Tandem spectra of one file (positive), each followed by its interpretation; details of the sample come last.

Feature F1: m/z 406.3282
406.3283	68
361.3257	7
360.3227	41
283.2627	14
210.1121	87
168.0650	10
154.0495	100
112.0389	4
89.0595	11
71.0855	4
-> Composition C23H45NNaO3+; not identified further. Another ion of the same compound would help confirm this. Elutes at 513 s.

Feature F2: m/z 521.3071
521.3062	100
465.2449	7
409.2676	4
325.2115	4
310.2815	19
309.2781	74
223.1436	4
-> Best ion formula, uncertain: C27H46NaO8+. Another ion of the same compound would help confirm this. Elutes at 515 s.
Fragment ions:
309.2781: C20H37O2+
465.2449: C23H38NaO8+ loss of C4H8
521.3062: precursor

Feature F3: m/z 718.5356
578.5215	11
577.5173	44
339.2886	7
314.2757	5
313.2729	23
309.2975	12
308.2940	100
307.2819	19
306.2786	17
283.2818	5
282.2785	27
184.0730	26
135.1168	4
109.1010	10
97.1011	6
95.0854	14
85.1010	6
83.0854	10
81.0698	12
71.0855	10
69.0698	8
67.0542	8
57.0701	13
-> Best ion formula, uncertain: C39H77NO8P+. Class: Glycerophospholipids. Elutes at 515 s.
Fragment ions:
57.0701: C4H9+
67.0542: C5H7+
69.0698: C5H9+
71.0855: C5H11+
81.0698: C6H9+
83.0854: C6H11+
85.1010: C6H13+
95.0854: C7H11+
97.1011: C7H13+
109.1010: C8H13+
135.1168: C10H15+
184.0730: C5H15NO4P+
282.2785: C18H36NO+
306.2786: C20H36NO+
308.2940: C20H38NO+
313.2729: C19H37O3+
339.2886: C21H39O3+
577.5173: C37H69O4+

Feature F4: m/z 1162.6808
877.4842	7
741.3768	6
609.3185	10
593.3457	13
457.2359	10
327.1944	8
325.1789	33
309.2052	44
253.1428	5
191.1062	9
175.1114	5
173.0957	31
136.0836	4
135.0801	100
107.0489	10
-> Small ions: 135.0801 C9H11O+, 107.0489 C7H7O+. No confident formula. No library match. Elutes at 526 s.

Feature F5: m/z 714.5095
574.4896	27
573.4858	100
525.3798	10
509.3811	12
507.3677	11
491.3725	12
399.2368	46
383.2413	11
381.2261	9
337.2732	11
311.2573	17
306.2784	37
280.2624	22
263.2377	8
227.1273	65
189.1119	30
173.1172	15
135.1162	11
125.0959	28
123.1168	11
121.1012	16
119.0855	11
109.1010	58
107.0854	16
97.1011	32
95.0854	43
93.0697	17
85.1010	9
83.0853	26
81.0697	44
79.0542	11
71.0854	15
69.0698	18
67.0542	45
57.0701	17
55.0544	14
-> Small ions: 173.1172 C9H17O3+, 135.1162 C10H15+, 125.0959 C8H13O+, 123.1168 C9H15+, 121.1012 C9H13+, 119.0855 C9H11+, 109.1010 C8H13+, 107.0854 C8H11+, 97.1011 C7H13+, 95.0854 C7H11+, 93.0697 C7H9+, 85.1010 C6H13+, 83.0853 C6H11+, 81.0697 C6H9+, 79.0542 C6H7+, 71.0854 C5H11+, 69.0698 C5H9+, 67.0542 C5H7+, 57.0701 C4H9+, 55.0544 C4H7+. No confident formula. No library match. Elutes at 528 s.

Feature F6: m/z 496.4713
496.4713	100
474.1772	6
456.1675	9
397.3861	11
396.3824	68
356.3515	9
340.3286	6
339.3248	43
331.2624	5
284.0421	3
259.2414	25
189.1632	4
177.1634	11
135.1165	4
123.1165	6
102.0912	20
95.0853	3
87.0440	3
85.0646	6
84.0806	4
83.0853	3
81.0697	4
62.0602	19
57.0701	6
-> Ion C31H62NO3+, likely [M+H]+ of C31H61NO3; structure open. Elutes at 533 s.
Candidates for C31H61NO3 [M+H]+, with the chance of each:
0.15 CCCCCCCCCCCCCCCCCCCC(=O)OCCN1C(C)(C)CC(O)CC1(C)C (in silico)
0.85 something else
Fragment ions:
57.0701: C4H9+
62.0602: C2H8NO+
81.0697: C6H9+
83.0853: C6H11+
84.0806: C5H10N+
85.0646: C5H9O+
87.0440: C4H7O2+
95.0853: C7H11+
102.0912: C5H12NO+
123.1165: C9H15+
135.1165: C10H15+
177.1634: C13H21+
189.1632: C14H21+
259.2414: C19H31+
339.3248: C22H43O2+
356.3515: C22H46NO2+
396.3824: C25H50NO2+
496.4713: precursor

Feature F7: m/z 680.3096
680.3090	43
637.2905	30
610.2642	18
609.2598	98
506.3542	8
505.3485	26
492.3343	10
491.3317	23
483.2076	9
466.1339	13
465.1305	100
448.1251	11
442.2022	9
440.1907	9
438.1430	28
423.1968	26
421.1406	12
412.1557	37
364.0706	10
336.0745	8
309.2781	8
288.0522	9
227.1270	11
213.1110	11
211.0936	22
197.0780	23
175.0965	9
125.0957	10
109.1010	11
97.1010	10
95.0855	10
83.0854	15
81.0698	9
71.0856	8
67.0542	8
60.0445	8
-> Small ions: 125.0957 C8H13O+, 109.1010 C8H13+, 97.1010 C7H13+, 95.0855 C7H11+, 83.0854 C6H11+, 81.0698 C6H9+, 71.0856 C5H11+, 67.0542 C5H7+, 60.0445 C2H6NO+. No confident formula. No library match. Elutes at 534 s.

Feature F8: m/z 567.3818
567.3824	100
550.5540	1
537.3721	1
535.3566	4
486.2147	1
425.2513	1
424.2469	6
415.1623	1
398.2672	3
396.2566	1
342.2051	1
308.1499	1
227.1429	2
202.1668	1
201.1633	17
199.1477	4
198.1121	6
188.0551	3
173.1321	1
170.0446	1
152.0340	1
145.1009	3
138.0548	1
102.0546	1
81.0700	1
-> Mass differences fit CH4O to 535.3566. Small ions: 173.1321 C13H17+, 170.0446 C7H8NO4+, 145.1009 C11H13+, 102.0546 C4H8NO2+, 81.0700 C6H9+. No confident formula. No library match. Elutes at 535 s.

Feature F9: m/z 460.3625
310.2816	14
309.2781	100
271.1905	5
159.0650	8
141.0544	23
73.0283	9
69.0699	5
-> Formula candidates: C25H50NO6+ (score 0.83, explains 92%). If C25H50NO6+: fragment formulas: 309.2781 C20H37O2+, 271.1905 C15H27O4+, 159.0650 C7H11O4+, 141.0544 C7H9O3+, 73.0283 C3H5O2+, 69.0699 C5H9+. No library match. Elutes at 540 s.

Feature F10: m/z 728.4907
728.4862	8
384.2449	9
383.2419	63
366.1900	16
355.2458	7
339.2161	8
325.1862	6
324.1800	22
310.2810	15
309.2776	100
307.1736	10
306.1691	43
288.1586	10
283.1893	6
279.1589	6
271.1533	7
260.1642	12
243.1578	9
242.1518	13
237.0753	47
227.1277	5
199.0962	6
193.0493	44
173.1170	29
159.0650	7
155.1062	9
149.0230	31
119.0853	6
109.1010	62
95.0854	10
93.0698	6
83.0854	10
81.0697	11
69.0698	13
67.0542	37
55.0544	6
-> Best ion formula, uncertain: C37H71NNaO11+. Another ion of the same compound would help confirm this. Elutes at 549 s.
Fragment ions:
55.0544: C4H7+
67.0542: C5H7+
69.0698: C5H9+
81.0697: C6H9+
83.0854: C6H11+
93.0698: C7H9+
95.0854: C7H11+
109.1010: C8H13+
119.0853: C9H11+
149.0230: C8H5O3+
155.1062: C9H15O2+
159.0650: C7H11O4+
173.1170: C9H17O3+
193.0493: C10H9O4+
199.0962: C10H15O4+
227.1277: C12H19O4+
237.0753: C12H13O5+
243.1578: C13H23O4+
260.1642: C16H22NO2+
271.1533: C14H23O5+
279.1589: C16H23O4+
283.1893: C16H27O4+
288.1586: C17H22NO3+
306.1691: C17H24NO4+
309.2776: C20H37O2+
324.1800: C17H26NO5+
339.2161: C19H31O5+
355.2458: C18H36NaO5+
366.1900: C19H28NO6+
383.2419: C21H35O6+
728.4862: precursor

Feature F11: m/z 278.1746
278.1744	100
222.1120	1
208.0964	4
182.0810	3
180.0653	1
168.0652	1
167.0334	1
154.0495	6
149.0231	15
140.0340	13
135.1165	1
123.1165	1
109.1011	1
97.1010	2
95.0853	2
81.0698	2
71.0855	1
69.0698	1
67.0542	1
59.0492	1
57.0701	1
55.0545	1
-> Ion C16H24NO3+, likely [M+H]+ of C16H23NO3; structure open. Elutes at 557 s.
Candidates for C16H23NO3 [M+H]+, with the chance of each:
0.33 Cordypyridone B, C=CC1(C)CC(C)CC(C)C1c1c(O)ccn(O)c1=O
0.16 CC1CC(C)C2c3c(ccn(O)c3=O)OC(C)C2(C)C1
0.12 C=CCC1CC(C)CC(C)C1c1c(O)ccn(O)c1=O
0.10 Hypocrellutin A, CC1CC(C)C2c3c(ccn(O)c3=O)OC(C)(C1)C2C
0.29 something else
Fragment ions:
55.0545: C4H7+
57.0701: C4H9+
59.0492: C3H7O+
67.0542: C5H7+
69.0698: C5H9+
71.0855: C5H11+
81.0698: C6H9+
95.0853: C7H11+
97.1010: C7H13+
109.1011: C8H13+
123.1165: C9H15+
135.1165: C10H15+
140.0340: C6H6NO3+
149.0231: C8H5O3+
154.0495: C7H8NO3+
168.0652: C8H10NO3+
180.0653: C9H10NO3+ loss of C7H14
182.0810: C9H12NO3+ loss of C7H12
208.0964: C11H14NO3+ loss of C5H10
222.1120: C12H16NO3+ loss of C4H8
278.1744: precursor

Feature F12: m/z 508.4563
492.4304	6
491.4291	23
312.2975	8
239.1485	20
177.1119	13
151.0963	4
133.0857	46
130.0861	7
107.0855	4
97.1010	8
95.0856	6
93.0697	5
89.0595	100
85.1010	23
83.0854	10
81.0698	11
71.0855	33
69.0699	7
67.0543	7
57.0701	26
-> [M+NH4]+ of C28H58O6; a weak lead is 2-[2-[2-[2-(2-octadecoxyethoxy)ethoxy]ethoxy]ethoxy]ethanol, CCCCCCCCCCCCCCCCCCOCCOCCOCCOCCOCCO or something close to it. Class: Organooxygen compounds. Elutes at 568 s.
Candidates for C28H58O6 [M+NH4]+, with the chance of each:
0.56 2-[2-[2-[2-(2-octadecoxyethoxy)ethoxy]ethoxy]ethoxy]ethanol, CCCCCCCCCCCCCCCCCCOCCOCCOCCOCCOCCO
0.44 something else
Fragment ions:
57.0701: C4H9+
67.0543: C5H7+
69.0699: C5H9+
71.0855: C5H11+
81.0698: C6H9+
83.0854: C6H11+
85.1010: C6H13+
93.0697: C7H9+
95.0856: C7H11+
97.1010: C7H13+
107.0855: C8H11+
151.0963: C6H15O4+
239.1485: C10H23O6+
491.4291: C28H59O6+ loss of NH3

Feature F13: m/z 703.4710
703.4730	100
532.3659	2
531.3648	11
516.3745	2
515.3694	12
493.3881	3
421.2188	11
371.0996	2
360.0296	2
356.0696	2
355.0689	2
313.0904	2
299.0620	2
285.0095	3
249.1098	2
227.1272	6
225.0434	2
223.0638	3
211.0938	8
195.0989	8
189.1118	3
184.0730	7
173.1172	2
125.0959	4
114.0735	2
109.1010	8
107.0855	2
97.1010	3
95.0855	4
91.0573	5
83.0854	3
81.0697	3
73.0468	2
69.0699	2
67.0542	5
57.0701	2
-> Small ions: 173.1172 C9H17O3+, 125.0959 C8H13O+, 109.1010 C8H13+, 107.0855 C8H11+, 97.1010 C7H13+, 95.0855 C7H11+, 83.0854 C6H11+, 81.0697 C6H9+, 69.0699 C5H9+, 67.0542 C5H7+, 57.0701 C4H9+. No confident formula. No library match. Elutes at 571 s.

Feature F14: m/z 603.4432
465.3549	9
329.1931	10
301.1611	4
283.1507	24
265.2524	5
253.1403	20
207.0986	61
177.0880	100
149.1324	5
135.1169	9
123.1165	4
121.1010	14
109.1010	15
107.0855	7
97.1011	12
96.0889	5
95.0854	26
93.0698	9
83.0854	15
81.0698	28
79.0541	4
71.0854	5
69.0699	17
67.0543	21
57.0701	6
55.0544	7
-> Small ions: 149.1324 C11H17+, 135.1169 C10H15+, 121.1010 C9H13+, 109.1010 C8H13+, 107.0855 C8H11+, 97.1011 C7H13+, 95.0854 C7H11+, 93.0698 C7H9+, 83.0854 C6H11+, 81.0698 C6H9+, 71.0854 C5H11+, 69.0699 C5H9+, 67.0543 C5H7+, 57.0701 C4H9+, 55.0544 C4H7+. No confident formula. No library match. Elutes at 573 s.

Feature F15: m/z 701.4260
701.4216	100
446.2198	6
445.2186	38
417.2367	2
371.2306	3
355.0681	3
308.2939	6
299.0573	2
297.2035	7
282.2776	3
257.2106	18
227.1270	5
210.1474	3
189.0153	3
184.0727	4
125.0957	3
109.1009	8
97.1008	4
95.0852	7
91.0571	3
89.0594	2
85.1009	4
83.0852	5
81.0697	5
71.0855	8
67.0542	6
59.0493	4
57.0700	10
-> Small ions: 125.0957 C8H13O+, 109.1009 C8H13+, 97.1008 C7H13+, 95.0852 C7H11+, 89.0594 C4H9O2+, 85.1009 C6H13+, 83.0852 C6H11+, 81.0697 C6H9+, 71.0855 C5H11+, 67.0542 C5H7+, 59.0493 C3H7O+, 57.0700 C4H9+. No confident formula. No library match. Elutes at 577 s.

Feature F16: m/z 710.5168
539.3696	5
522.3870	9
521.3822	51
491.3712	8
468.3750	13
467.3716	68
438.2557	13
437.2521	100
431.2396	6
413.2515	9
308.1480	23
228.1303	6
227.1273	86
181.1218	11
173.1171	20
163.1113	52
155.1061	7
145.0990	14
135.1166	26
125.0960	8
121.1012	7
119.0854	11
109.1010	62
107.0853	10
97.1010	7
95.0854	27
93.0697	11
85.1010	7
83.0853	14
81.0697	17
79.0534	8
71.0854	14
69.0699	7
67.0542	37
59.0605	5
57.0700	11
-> Best ion formula, uncertain: C40H72NO9+. Elutes at 584 s.
Fragment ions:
57.0700: C4H9+
67.0542: C5H7+
69.0699: C5H9+
71.0854: C5H11+
79.0534: C6H7+
81.0697: C6H9+
83.0853: C6H11+
85.1010: C6H13+
93.0697: C7H9+
95.0854: C7H11+
97.1010: C7H13+
107.0853: C8H11+
109.1010: C8H13+
119.0854: C9H11+
121.1012: C9H13+
125.0960: C8H13O+
135.1166: C10H15+
155.1061: C9H15O2+
163.1113: C11H15O+
173.1171: C9H17O3+
181.1218: C11H17O2+
227.1273: C12H19O4+
308.1480: C16H22NO5+
413.2515: C22H37O7+
437.2521: C24H37O7+
467.3716: C28H51O5+
491.3712: C30H51O5+
521.3822: C31H53O6+

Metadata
Mass spectrometer: Q Exactive
Sample metadata: time: 3 weeks; run type: medium control; material: fungal culture extract; method: C18 reverse phase, positive ESI, Q Exactive; extract: ethyl acetate
Data set: Chemical and Genetic Fungal Diversity
